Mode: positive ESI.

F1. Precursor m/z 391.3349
157.1008 , 999 [C12H13+]; 391.3358 , 887 [precursor]; 159.1171 , 342 [C12H15+]; 81.0699 , 154 [C6H9+]; 95.0856 , 125 [C7H11+]; 109.1006 , 93 [C8H13+]; 123.1169 , 77 [C9H15+]; 142.0772 , 75; 183.1163 , 65 [C14H15+]; 197.1319 , 52 [C15H17+]; 211.1469 , 43 [C16H19+]
Which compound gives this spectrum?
Best ion formula, uncertain: C29H43+. Another ion of the same compound would help confirm this. Estimated probability 0.60. Retention 1081 s.

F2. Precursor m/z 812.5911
184.0730 , 999; 812.5872 , 230 [precursor]; 104.1069 , 121 [C5H14NO+]; 794.5995 , 21
Identity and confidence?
Best ion formula, uncertain: C44H88KNO7P+. Another ion of the same compound would help confirm this. Estimated probability 0.51. Retention 1119 s.

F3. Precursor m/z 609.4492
609.4496 , 999 [precursor]; 333.2419 , 399 [C21H33O3+]; 161.1324 , 259 [C12H17+]; 119.0856 , 193 [C9H11+]; 259.2055 , 177 [C18H27O+]; 95.0855 , 172 [C7H11+]; 133.1008 , 158 [C10H13+]; 241.1954 , 153 [C18H25+]; 175.1486 , 146 [C13H19+]; 147.1165 , 146 [C11H15+]; 81.0698 , 128 [C6H9+]; 184.0731 , 109; 199.1482 , 85 [C15H19+]; 215.1792 , 64 [C16H23+]; 67.0549 , 44 [C5H7+]
What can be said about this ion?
Best ion formula, uncertain: C39H61O5+. Retention 1117 s.

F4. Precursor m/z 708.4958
184.0728 , 999; 104.1068 , 372 [C5H14NO+]; 708.4941 , 321 [precursor]; 124.9996 , 60 [C2H6O4P+]; 706.5004 , 32
Annotation?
A weak lead: LPC 32:6, C40H70NO7P, [M+H]+. Estimated probability 0.66. Retention 1079 s.

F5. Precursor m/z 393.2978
393.2971 , 999 [precursor]; 149.0238 , 238 [C8H5O3+]; 391.3366 , 203; 83.0856 , 55 [C6H11+]
What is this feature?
Best ion formula, uncertain: C24H41O4+. A better scan would help confirm this. Estimated probability 0.66. Retention 1110 s.

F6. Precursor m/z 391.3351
391.3346 , 999 [precursor]; 157.1008 , 776 [C12H13+]; 159.1164 , 239 [C12H15+]; 81.0693 , 123 [C6H9+]; 95.0850 , 96 [C7H11+]; 142.0776 , 91 [C11H10+•]; 109.1010 , 79 [C8H13+]; 197.1322 , 58 [C15H17+]; 183.1171 , 50 [C14H15+]
Annotation?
Best ion formula, uncertain: C29H43+. Another ion of the same compound would help confirm this. Estimated probability 0.58. Retention 1080 s.

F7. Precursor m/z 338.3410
338.3414 , 999 [precursor]; 321.3149 , 192 [C22H41O+]; 83.0854 , 169 [C6H11+]; 97.1011 , 130 [C7H13+]; 95.0854 , 90 [C7H11+]; 69.0696 , 79 [C5H9+]; 303.3046 , 70 [C22H39+]; 100.0756 , 68 [C5H10NO+]; 81.0698 , 68 [C6H9+]; 114.0911 , 65 [C6H12NO+]; 121.1011 , 60 [C9H13+]; 93.0698 , 60 [C7H9+]; 107.0853 , 53 [C8H11+]; 111.1166 , 52 [C8H15+]; 135.1166 , 48 [C10H15+]; 109.1014 , 48 [C8H13+]; 149.1324 , 38 [C11H17+]; 86.0601 , 36 [C4H8NO+]
Annotation?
C22H44NO+; most likely C22H43NO as [M+H]+. No structure assigned. Likely class: Fatty Acyls. Estimated probability 0.95. Retention 1121 s.

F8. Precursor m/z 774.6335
184.0727 , 999; 344.3522 , 134 [C21H46NO2+]; 774.6342 , 131 [precursor]; 86.0961 , 35; 772.6185 , 24
Identity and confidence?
Probably PC O-36:1, C44H88NO7P, as [M+H]+. Estimated probability 0.82. Retention 1097 s.

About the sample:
Species: Orbicella faveolata
Acquired on: impact II
Preparation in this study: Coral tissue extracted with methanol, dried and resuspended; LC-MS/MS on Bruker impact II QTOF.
Run details: setting: ECA; material: coral tissue extract; time: Fall; treatment: amoxicillin and epoxy; health: healthy (SCTLD absent)
Project: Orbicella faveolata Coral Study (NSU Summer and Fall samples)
